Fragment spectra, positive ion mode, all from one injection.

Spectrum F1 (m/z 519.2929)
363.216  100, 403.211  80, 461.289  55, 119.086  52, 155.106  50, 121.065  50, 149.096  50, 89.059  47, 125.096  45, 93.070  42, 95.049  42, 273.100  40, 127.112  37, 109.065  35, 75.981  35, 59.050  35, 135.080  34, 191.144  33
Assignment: Low-mass fragments fit 149.096 C10H13O+, 127.112 C8H15O+, 125.096 C8H13O+, 121.065 C8H9O+, 119.086 C9H11+, 109.065 C7H9O+, 95.049 C6H7O+, 93.070 C7H9+, 89.059 C4H9O2+, 59.050 C3H7O+. Often a marker: 89.059 (polyethylene glycol unit); isomers are possible. Ranked ion formulas (unconfirmed): C27H44NaO8+ (87% of fragment height). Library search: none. RT 3.9 min.

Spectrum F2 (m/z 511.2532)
511.250  100 "C24H40NaO10+ precursor", 267.121  47 "C12H20NaO5+", 323.147  16 "C15H24NaO6+", 125.096  11 "C8H13O+", 93.070  9 "C7H9+", 83.049  8 "C5H7O+", 95.049  7 "C6H7O+", 107.086  6 "C8H11+", 89.060  6 "C4H9O2+", 167.070  6 "C9H11O3+", 97.101  6 "C7H13+", 391.133  5, 121.064  5 "C8H9O+", 121.101  5 "C9H13+", 137.060  5 "C8H9O2+", 104.140  5, 168.838  4, 242.930  4
Assignment: Ion formula probably C24H40NaO10+. A better scan would help confirm this. RT 4.0 min.

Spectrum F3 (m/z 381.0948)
233.079  100 "C11H14NaO4+", 381.095  93 "C19H18NaO7+ precursor", 95.049  4, 95.086  2, 159.117  2, 111.080  2, 197.013  2, 81.070  2, 209.117  2, 93.070  2, 175.112  2, 155.106  2, 145.101  1, 119.086  1, 234.083  1, 79.055  1, 127.112  1, 109.101  1
Assignment: Ion formula probably C19H18NaO7+. A better scan would help confirm this. RT 4.1 min.

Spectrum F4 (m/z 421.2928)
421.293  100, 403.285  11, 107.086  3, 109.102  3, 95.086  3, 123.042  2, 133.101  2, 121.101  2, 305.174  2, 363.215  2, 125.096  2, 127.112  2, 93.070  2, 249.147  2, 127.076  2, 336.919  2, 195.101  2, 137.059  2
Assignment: Low-mass fragments fit 133.101 C10H13+, 127.076 C7H11O2+, 125.096 C8H13O+, 121.101 C9H13+, 109.102 C8H13+, 107.086 C8H11+, 95.086 C7H11+, 93.070 C7H9+. Formula: undetermined. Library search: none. RT 4.1 min.

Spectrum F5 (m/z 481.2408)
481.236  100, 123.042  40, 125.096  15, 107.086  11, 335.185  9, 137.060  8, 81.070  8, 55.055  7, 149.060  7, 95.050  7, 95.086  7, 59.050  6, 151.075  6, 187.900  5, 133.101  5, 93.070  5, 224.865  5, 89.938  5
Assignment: Low-mass fragments fit 133.101 C10H13+, 125.096 C8H13O+, 107.086 C8H11+, 95.086 C7H11+, 95.050 C6H7O+, 93.070 C7H9+, 81.070 C6H9+, 59.050 C3H7O+, 55.055 C4H7+. Ranked ion formulas (unconfirmed): C23H38NaO9+ (83% of fragment height). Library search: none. RT 4.0 min.

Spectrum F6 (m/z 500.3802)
59.050  100 "C3H7O+", 117.091  39 "C6H13O2+", 175.133  13 "C9H19O3+", 57.034  7 "C3H5O+", 233.175  4 "C12H25O4+", 115.075  3, 99.081  2, 101.096  2, 483.353  1, 251.186  1
Assignment: [M+NH4]+ of C24H50O9, probably PPG (8), CC(O)COC(C)COC(C)COC(C)COC(C)COC(C)COC(C)COC(C)CO. RT 4.0 min.
Chance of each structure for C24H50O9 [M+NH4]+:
PPG (8), CC(O)COC(C)COC(C)COC(C)COC(C)COC(C)COC(C)COC(C)CO 72%
CC(O)COC(C)COC(C)COC(C)COCC(C)OCC(C)OCC(C)OCC(C)O 6%
something else 22%

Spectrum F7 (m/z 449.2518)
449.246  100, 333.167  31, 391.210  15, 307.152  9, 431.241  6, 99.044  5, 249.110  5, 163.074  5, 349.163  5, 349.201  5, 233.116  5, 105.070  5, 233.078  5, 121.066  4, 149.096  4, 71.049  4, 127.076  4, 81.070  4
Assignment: Losses from the precursor: H2O to 431.241. Ranked ion formulas (unconfirmed): C23H38NaO7+ (92% of fragment height). The first would be C23H38O7 as [M+Na]+. Under C23H38NaO7+: peaks explained: 431.241 C23H36NaO6+, 391.210 C20H32NaO6+, 349.201 C20H29O5+, 349.163 C17H26NaO6+, 333.167 C17H26NaO5+, 307.152 C15H24NaO5+, 249.110 C12H18NaO4+, 233.078 C11H14NaO4+, 163.074 C8H12NaO2+, 149.096 C10H13O+, 127.076 C7H11O2+, 121.066 C8H9O+, 105.070 C8H9+, 99.044 C5H7O2+, 81.070 C6H9+, 71.049 C4H7O+. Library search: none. RT 3.9 min.

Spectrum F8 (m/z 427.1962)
149.060  100 "C9H9O2+", 59.050  19 "C3H7O+", 105.034  18 "C7H5O+", 163.076  18 "C10H11O2+", 159.065  15 "C7H11O4+", 145.050  9 "C6H9O4+", 83.086  9 "C6H11+", 109.101  9 "C8H13+", 95.086  9 "C7H11+", 275.128  8 "C16H19O4+", 193.086  8 "C11H13O3+", 133.101  7 "C10H13+", 101.024  7 "C4H5O3+", 125.096  7 "C8H13O+", 97.101  7 "C7H13+", 93.070  6 "C7H9+", 137.096  6 "C9H13O+", 151.112  4 "C10H15O+"
Assignment: Ion formula probably C21H31O9+. This ion alone may not settle the call. RT 4.1 min.

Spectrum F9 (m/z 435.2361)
293.137  100 "C14H22NaO5+", 235.095  53 "C11H16NaO4+", 125.096  39 "C8H13O+", 107.086  33 "C8H11+", 209.080  29, 93.070  27 "C7H9+", 319.153  26 "C16H24NaO5+", 123.081  22 "C8H11O+", 127.075  22 "C7H11O2+", 177.055  22 "C10H9O3+", 195.100  21 "C9H16NaO3+", 95.086  20 "C7H11+", 121.065  19 "C8H9O+", 261.147  19 "C14H22NaO3+", 99.044  18 "C5H7O2+", 83.049  18 "C5H7O+", 417.269  18, 417.222  18
Assignment: Ion formula probably C22H36NaO7+. RT 4.0 min.

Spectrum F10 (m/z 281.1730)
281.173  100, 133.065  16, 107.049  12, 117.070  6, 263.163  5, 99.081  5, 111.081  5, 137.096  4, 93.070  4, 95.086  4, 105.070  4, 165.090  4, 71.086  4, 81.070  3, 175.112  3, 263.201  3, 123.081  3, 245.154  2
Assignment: Losses from the precursor: H2O to 263.163. Low-mass fragments fit 137.096 C9H13O+, 123.081 C8H11O+, 117.070 C9H9+, 111.081 C7H11O+, 107.049 C7H7O+, 99.081 C6H11O+, 95.086 C7H11+, 81.070 C6H9+, 71.086 C5H11+. Ranked ion formulas (unconfirmed): C10H26N4O3P+ (96% of fragment height); C14H26NaO4+ (82% of fragment height). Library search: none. RT 4.1 min.

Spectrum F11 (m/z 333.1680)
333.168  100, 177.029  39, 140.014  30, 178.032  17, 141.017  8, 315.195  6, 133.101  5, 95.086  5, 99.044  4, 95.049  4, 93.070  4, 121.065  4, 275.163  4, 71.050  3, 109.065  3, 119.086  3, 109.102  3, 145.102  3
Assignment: Ion formula probably C17H26NaO5+. A better scan would help confirm this. RT 4.1 min.

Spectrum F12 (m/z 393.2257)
393.224  100 "C20H34NaO6+ precursor", 259.133  95, 317.175  34, 277.144  22, 59.050  16 "C3H7O+", 125.096  15 "C8H13O+", 123.081  14 "C8H11O+", 95.086  14 "C7H11+", 155.107  13 "C9H15O2+", 223.133  13 "C13H19O3+", 205.122  12 "C13H17O2+", 117.070  12 "C9H9+", 99.044  12 "C5H7O2+", 107.086  12 "C8H11+", 93.070  12 "C7H9+", 127.112  11 "C8H15O+", 121.101  11 "C9H13+", 109.065  11 "C7H9O+"
Assignment: Ion formula probably C20H34NaO6+. This ion alone may not settle the call. RT 4.0 min.

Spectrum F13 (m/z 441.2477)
441.245  100 "C21H38NaO8+ precursor", 125.097  19 "C8H13O+", 97.101  17 "C7H13+", 133.101  16 "C10H13+", 55.055  15 "C4H7+", 107.085  13 "C8H11+", 225.110  12 "C10H18NaO4+", 79.054  10 "C6H7+", 352.131  10, 211.094  10 "C9H16NaO4+", 83.086  10 "C6H11+", 81.070  9 "C6H9+", 95.085  9 "C7H11+", 245.070  9, 161.096  8 "C11H13O+", 93.070  8 "C7H9+", 67.055  7 "C5H7+", 91.054  7 "C7H7+"
Assignment: Ion formula probably C21H38NaO8+. This ion alone may not settle the call. RT 4.0 min.

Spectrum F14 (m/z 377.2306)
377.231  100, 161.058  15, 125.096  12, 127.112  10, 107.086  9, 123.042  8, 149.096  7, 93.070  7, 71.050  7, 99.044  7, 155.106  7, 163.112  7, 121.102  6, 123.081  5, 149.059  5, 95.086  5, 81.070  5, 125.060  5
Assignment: Low-mass fragments fit 163.112 C11H15O+, 149.096 C10H13O+, 127.112 C8H15O+, 125.060 C7H9O2+, 123.081 C8H11O+, 121.102 C9H13+, 107.086 C8H11+, 99.044 C5H7O2+, 95.086 C7H11+, 93.070 C7H9+, 81.070 C6H9+, 71.050 C4H7O+. Ranked ion formulas (unconfirmed): C20H34NaO5+ (96% of fragment height). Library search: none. RT 4.0 min.

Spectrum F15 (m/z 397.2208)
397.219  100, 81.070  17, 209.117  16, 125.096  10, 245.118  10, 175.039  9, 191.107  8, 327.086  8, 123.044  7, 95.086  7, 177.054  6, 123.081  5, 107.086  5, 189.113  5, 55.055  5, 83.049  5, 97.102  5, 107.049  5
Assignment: Low-mass fragments fit 125.096 C8H13O+, 123.081 C8H11O+, 123.044 C7H7O2+, 107.086 C8H11+, 107.049 C7H7O+, 97.102 C7H13+, 95.086 C7H11+, 83.049 C5H7O+, 81.070 C6H9+, 55.055 C4H7+. Formula: undetermined. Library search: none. RT 3.9 min.

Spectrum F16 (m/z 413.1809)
149.060  100 "C9H9O2+", 89.060  24 "C4H9O2+", 105.034  13 "C7H5O+", 115.039  12 "C5H7O3+", 193.086  11 "C11H13O3+", 113.060  6 "C6H9O2+", 95.085  4, 247.118  4, 125.096  4, 159.066  3, 123.081  3, 203.091  3, 87.044  3, 97.101  3, 151.076  3, 81.070  2, 109.101  2, 83.086  2
Assignment: Ion C20H29O9+, likely [M+H]+ of C20H28O9; structure open. RT 3.9 min.

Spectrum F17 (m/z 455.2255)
455.225  100 "C21H36NaO9+ precursor", 211.094  22 "C9H16NaO4+", 267.121  15 "C12H20NaO5+", 189.112  6 "C9H17O4+", 125.096  5 "C8H13O+", 245.138  4 "C12H21O5+", 97.101  3 "C7H13+", 83.086  2 "C6H11+", 111.080  1 "C7H11O+", 107.086  1 "C8H11+", 171.102  1 "C9H15O3+", 67.055  1 "C5H7+", 381.189  1, 175.097  1, 93.070  1, 135.080  1, 153.091  1, 55.055  1
Assignment: Ion formula probably C21H36NaO9+. RT 3.9 min.

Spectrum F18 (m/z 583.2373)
143.086  100 "C11H11+", 583.236  94 "C26H40NaO13+ precursor", 523.215  71 "C24H36NaO11+ (loss of C2H4O2)", 201.128  62 "C14H17O+", 463.194  62 "C22H32NaO9+", 95.049  48 "C6H7O+", 117.070  37 "C9H9+", 403.173  34 "C20H28NaO7+", 343.152  29 "C18H24NaO5+", 159.117  25 "C12H15+", 283.131  23 "C16H20NaO3+", 131.086  21 "C10H11+", 183.117  18 "C14H15+", 79.055  17 "C6H7+", 83.049  17 "C5H7O+", 91.054  16 "C7H7+", 155.086  15 "C12H11+", 129.070  15 "C10H9+"
Assignment: Ion formula probably C26H40NaO13+. RT 4.1 min.

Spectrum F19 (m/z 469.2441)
125.096  100 "C8H13O+", 469.242  98 "C24H37O9+ precursor", 97.101  93 "C7H13+", 189.112  71 "C9H17O4+", 133.101  50 "C10H13+", 83.086  39 "C6H11+", 161.096  36 "C11H13O+", 107.086  29 "C8H11+", 227.128  28 "C12H19O4+", 55.055  28 "C4H7+", 225.112  24 "C12H17O4+", 81.070  22 "C6H9+", 189.091  18 "C12H13O2+", 67.055  17 "C5H7+", 151.112  17 "C10H15O+", 179.107  17 "C11H15O2+", 93.070  17 "C7H9+", 91.054  16 "C7H7+"
Assignment: Ion formula probably C24H37O9+. RT 4.1 min.

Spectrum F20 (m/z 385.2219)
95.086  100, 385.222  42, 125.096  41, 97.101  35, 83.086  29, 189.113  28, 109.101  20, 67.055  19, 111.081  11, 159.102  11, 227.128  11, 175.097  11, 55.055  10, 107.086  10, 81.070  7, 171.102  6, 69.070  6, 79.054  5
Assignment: Ranked ion formulas (unconfirmed): C20H33O7+ (100% of fragment height). Under C20H33O7+: peaks explained: 227.128 C12H19O4+, 189.113 C9H17O4+, 175.097 C8H15O4+, 171.102 C9H15O3+, 159.102 C8H15O3+, 125.096 C8H13O+, 111.081 C7H11O+, 109.101 C8H13+, 107.086 C8H11+, 97.101 C7H13+, 95.086 C7H11+, 83.086 C6H11+, 81.070 C6H9+, 79.054 C6H7+, 69.070 C5H9+, 67.055 C5H7+, 55.055 C4H7+. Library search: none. RT 4.0 min.

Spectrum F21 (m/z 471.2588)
125.096  100 "C8H13O+", 97.101  94 "C7H13+", 227.128  56 "C12H19O4+", 111.044  55 "C6H7O2+", 163.112  53 "C11H15O+", 189.113  53 "C9H17O4+", 191.107  46 "C12H15O2+", 107.085  44 "C8H11+", 83.086  37 "C6H11+", 181.122  37 "C11H17O2+", 145.101  35 "C11H13+", 81.070  35 "C6H9+", 121.101  34 "C9H13+", 153.128  29 "C10H17O+", 135.117  29 "C10H15+", 173.096  28 "C12H13O+", 93.070  28 "C7H9+", 55.055  25 "C4H7+"
Assignment: Ion formula probably C24H39O9+. RT 3.9 min.

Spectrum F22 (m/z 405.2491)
125.096  100 "C8H13O+", 97.101  63 "C7H13+", 189.112  57 "C9H17O4+", 387.244  49, 153.091  49 "C9H13O2+", 107.086  47 "C8H11+", 149.060  46 "C9H9O2+", 95.049  39 "C6H7O+", 245.137  36, 123.081  36 "C8H11O+", 289.139  33, 81.070  32 "C6H9+", 137.059  31 "C8H9O2+", 227.127  31, 93.070  28 "C7H9+", 147.044  28 "C9H7O2+", 181.049  26 "C9H9O4+", 264.720  26
Assignment: Ion formula probably C20H37O8+. RT 3.9 min.
Chance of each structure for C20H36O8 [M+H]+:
CCCCCCCCC(CO)OC1=C(OO)C(=O)OC1(CC(C)C)C(O)CO 9%
CC(O)CCCCCC(=O)OC1C(C)OC(C)(C(O)C(C)C(=O)O)C(O)C1C (in silico) 5%
something else 86%

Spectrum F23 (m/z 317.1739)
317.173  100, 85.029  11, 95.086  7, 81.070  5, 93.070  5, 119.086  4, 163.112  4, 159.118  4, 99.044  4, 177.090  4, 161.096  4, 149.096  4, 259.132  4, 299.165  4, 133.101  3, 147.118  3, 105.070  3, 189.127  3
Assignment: Ranked ion formulas (unconfirmed): C19H25O4+ (86% of fragment height). Under C19H25O4+: peaks explained: 299.165 C19H23O3+, 189.127 C13H17O+, 177.090 C11H13O2+, 163.112 C11H15O+, 161.096 C11H13O+, 159.118 C12H15+, 149.096 C10H13O+, 147.118 C11H15+, 133.101 C10H13+, 119.086 C9H11+, 105.070 C8H9+, 99.044 C5H7O2+, 95.086 C7H11+, 93.070 C7H9+, 85.029 C4H5O2+, 81.070 C6H9+. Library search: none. RT 4.0 min.

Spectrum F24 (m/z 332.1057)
177.029  100 "C4H11NaO4P+", 140.014  87, 332.106  65 "C12H24NNaO4PS+ precursor", 60.045  8 "C2H6NO+", 314.268  3, 195.039  3, 276.043  3, 122.003  2, 158.026  1, 184.166  1, 165.873  1, 120.966  1, 71.049  1, 298.815  1, 95.086  1
Assignment: Ion formula probably C12H24NNaO4PS+. RT 4.1 min.

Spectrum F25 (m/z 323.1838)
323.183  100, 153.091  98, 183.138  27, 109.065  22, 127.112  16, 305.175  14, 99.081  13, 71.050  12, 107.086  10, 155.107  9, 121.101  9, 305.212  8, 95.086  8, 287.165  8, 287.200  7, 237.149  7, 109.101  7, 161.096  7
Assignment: Low-mass fragments fit 155.107 C9H15O2+, 127.112 C8H15O+, 121.101 C9H13+, 109.101 C8H13+, 109.065 C7H9O+, 107.086 C8H11+, 99.081 C6H11O+, 95.086 C7H11+, 71.050 C4H7O+. Formula: undetermined. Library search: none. RT 4.0 min.

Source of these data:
Sample origin: Homo sapiens
MS platform: Q Exactive
Sample: method: C18 reverse phase, positive ESI, Q Exactive; clinical group: Staphylococcus aureus device infection; material: saliva swab; extract: methanol-water (4:1); time: day 8; treatment: bacteriophage therapy with antibiotics
Project: Bacteriophage
